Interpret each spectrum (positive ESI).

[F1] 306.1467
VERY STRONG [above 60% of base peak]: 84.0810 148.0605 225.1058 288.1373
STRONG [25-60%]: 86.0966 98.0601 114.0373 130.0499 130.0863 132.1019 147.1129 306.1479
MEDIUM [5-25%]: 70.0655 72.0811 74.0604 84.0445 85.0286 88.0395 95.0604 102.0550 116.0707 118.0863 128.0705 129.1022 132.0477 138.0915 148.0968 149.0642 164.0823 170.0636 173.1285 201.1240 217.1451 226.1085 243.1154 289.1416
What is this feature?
Losses from the precursor: H2O to 288.1373. Tentative formulas, best first: C12H24N3O4S+ (97% of fragment height). The first would be C12H23N3O4S as [M+H]+. If C12H24N3O4S+: fragment formulas: 288.1373 C12H22N3O3S+, 243.1154 C11H19N2O2S+, 225.1058 C11H17N2OS+, 201.1240 C9H17N2O3+, 173.1285 C8H17N2O2+, 170.0636 C8H12NOS+, 164.0823 C8H10N3O+, 148.0968 C6H14NO3+, 148.0605 C5H10NO4+, 147.1129 C6H15N2O2+, 138.0915 C8H12NO+, 132.1019 C6H14NO2+, 132.0477 C5H10NOS+, 130.0863 C6H12NO2+, 130.0499 C5H8NO3+, 129.1022 C6H13N2O+, 128.0705 C6H10NO2+, 118.0863 C5H12NO2+, 116.0707 C5H10NO2+, 114.0373 C5H8NS+, 102.0550 C4H8NO2+, 98.0601 C5H8NO+, 95.0604 C5H7N2+, 88.0395 C3H6NO2+, 86.0966 C5H12N+, 85.0286 C4H5O2+, 84.0810 C5H10N+, 84.0445 C4H6NO+, 74.0604 C3H8NO+, 72.0811 C4H10N+, 70.0655 C4H8N+. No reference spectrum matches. It comes off at 24 s.

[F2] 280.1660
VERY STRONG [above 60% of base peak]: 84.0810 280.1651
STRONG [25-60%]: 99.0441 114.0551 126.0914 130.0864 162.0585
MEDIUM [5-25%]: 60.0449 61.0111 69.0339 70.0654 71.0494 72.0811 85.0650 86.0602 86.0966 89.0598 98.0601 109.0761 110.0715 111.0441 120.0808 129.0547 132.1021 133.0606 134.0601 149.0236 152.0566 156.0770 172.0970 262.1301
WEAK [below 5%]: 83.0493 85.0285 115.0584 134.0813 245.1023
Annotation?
Small ions: 134.0813 C5H12NO3+, 120.0808 C8H10N+, 114.0551 C5H8NO2+, 109.0761 C6H9N2+, 89.0598 C4H9O2+, 86.0966 C5H12N+, 86.0602 C4H8NO+, 85.0285 C4H5O2+, 84.0810 C5H10N+, 72.0811 C4H10N+, 70.0654 C4H8N+, 69.0339 C4H5O+, 60.0449 C2H6NO+. Tentative formulas, best first: C14H22N3O3+ (90% of fragment height). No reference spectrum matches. It comes off at 25 s.

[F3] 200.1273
VERY STRONG [above 60% of base peak]: 128.0706 [C6H10NO2+]
STRONG [25-60%]: 84.0810 [C5H10N+] 126.0914 [C7H12NO+] 144.1020 [C7H14NO2+] 172.0969 [C8H14NO3+]
MEDIUM [5-25%]: 70.0655 [C4H8N+] 72.0811 [C4H10N+] 82.0653 [C5H8N+] 85.0649 [C5H9O+] 86.0966 [C5H12N+] 100.0757 [C5H10NO+] 112.0758 [C6H10NO+] 128.9509 129.0742 129.1021 142.0863 [C7H12NO2+] 153.1021 154.1226 [C9H16NO+] 157.1337 173.1012 173.1285 200.1275 [precursor]
WEAK [below 5%]: 69.0703 [C5H9+] 143.1181 154.0862 [C8H12NO2+]
Identity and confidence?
Likely formula C10H17NO3 ([M+H]+, ion C10H18NO3+). Confidence 0.76. It comes off at 25 s.

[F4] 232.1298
VERY STRONG [above 60% of base peak]: 84.0809 [C5H10N+] 128.0706 [C6H10NO2+] 173.0922 [C7H13N2O3+]
STRONG [25-60%]: 127.0866 [C6H11N2O+] 215.1029 [C9H15N2O4+]
MEDIUM [5-25%]: 60.0449 [C2H6NO+] 85.0842 86.0965 [C5H12N+] 100.0757 [C5H10NO+] 113.9637 129.0741 129.1022 [C6H13N2O+] 156.0404 174.0958 197.0923 [C9H13N2O3+] 216.1062
Identity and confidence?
[M+H]+ of C9H17N3O4; best candidate, uncertain: N-acetylhomocitrulline, CC(=O)NC(CCCCNC(N)=O)C(=O)O. Confidence 0.57. It comes off at 26 s.
Candidates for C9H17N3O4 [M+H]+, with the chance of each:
- N-acetylhomocitrulline, CC(=O)NC(CCCCNC(N)=O)C(=O)O (0.57)
- 6-acetamido-2-(carbamoylamino)hexanoic acid, CC(=O)NCCCCC(NC(N)=O)C(=O)O (0.04)
- other (0.39)

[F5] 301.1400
VERY STRONG [above 60% of base peak]: 301.1388 [precursor]
STRONG [25-60%]: 126.0550 [C6H8NO2+] 151.0867 [C8H11N2O+] 169.0973 [C8H13N2O2+] 283.1285 [C13H19N2O5+]
MEDIUM [5-25%]: 70.0655 [C4H8N+] 72.0811 [C4H10N+] 73.0287 [C3H5O2+] 84.0809 [C5H10N+] 86.0966 [C5H12N+] 100.0757 [C5H10NO+] 108.0809 [C7H10N+] 114.0914 [C6H12NO+] 116.0707 [C5H10NO2+] 128.1071 [C7H14NO+] 129.1022 [C6H13N2O+] 134.0600 [C8H8NO+] 152.0708 [C8H10NO2+] 156.0402 158.0814 [C7H12NO3+] 169.0357 269.1240 284.1085
WEAK [below 5%]: 84.0445 [C4H6NO+] 85.0287 [C4H5O2+] 98.0600 [C5H8NO+] 115.0391 [C5H7O3+] 130.0501 [C5H8NO3+] 130.0864 [C6H12NO2+] 140.0706 [C7H10NO2+] 152.0896 172.0974 [C8H14NO3+] 213.1602 [C11H21N2O2+] 256.1297 258.0963 [C11H16NO6+] 284.2337
Which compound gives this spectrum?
Best ion formula, uncertain: C13H21N2O6+. Confidence 0.53. It comes off at 27 s.

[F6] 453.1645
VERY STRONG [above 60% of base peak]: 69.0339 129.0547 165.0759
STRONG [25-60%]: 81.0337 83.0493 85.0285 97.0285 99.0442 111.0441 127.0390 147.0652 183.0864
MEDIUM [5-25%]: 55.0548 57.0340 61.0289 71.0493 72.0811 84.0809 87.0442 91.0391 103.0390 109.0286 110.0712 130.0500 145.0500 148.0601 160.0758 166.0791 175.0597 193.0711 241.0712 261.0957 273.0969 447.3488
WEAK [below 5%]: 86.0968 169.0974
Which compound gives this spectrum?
Small ions: 130.0500 C5H8NO3+, 103.0390 C4H7O3+, 91.0391 C3H7O3+, 87.0442 C4H7O2+, 85.0285 C4H5O2+, 84.0809 C5H10N+, 72.0811 C4H10N+, 69.0339 C4H5O+, 61.0289 C2H5O2+, 57.0340 C3H5O+, 55.0548 C4H7+. No formula scored well. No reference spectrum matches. It comes off at 27 s.

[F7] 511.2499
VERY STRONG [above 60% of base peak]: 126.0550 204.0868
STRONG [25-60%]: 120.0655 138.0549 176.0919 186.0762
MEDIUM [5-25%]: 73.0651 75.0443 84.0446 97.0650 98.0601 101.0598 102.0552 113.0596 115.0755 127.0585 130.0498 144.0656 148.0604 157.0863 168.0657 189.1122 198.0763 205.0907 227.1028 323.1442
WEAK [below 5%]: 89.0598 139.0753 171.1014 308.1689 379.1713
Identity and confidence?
Small ions: 157.0863 C8H13O3+, 144.0656 C6H10NO3+, 130.0498 C5H8NO3+, 120.0655 C4H10NO3+, 102.0552 C4H8NO2+, 84.0446 C4H6NO+, 75.0443 C3H7O2+. No formula scored well. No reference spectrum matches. It comes off at 28 s.

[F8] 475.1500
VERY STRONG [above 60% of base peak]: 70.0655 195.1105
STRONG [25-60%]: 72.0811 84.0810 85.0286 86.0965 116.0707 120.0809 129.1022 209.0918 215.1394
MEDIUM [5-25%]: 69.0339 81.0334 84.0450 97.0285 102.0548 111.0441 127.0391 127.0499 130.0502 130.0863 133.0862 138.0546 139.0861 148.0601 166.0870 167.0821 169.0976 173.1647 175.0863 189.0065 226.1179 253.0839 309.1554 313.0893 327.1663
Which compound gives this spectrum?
Small ions: 130.0502 C5H8NO3+, 127.0499 C5H7N2O2+, 120.0809 C8H10N+, 116.0707 C5H10NO2+, 102.0548 C4H8NO2+, 86.0965 C5H12N+, 85.0286 C4H5O2+, 84.0810 C5H10N+, 84.0450 C4H6NO+, 72.0811 C4H10N+, 70.0655 C4H8N+, 69.0339 C4H5O+. No formula scored well. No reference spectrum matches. It comes off at 28 s.

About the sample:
Organism: Rattus norvegicus
Acquired on: Q Exactive
Preparation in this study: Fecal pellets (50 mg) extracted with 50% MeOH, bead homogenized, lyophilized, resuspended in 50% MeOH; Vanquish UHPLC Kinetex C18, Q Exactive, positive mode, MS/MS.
Material: feces
Project: ONR RatStudy
MassIVE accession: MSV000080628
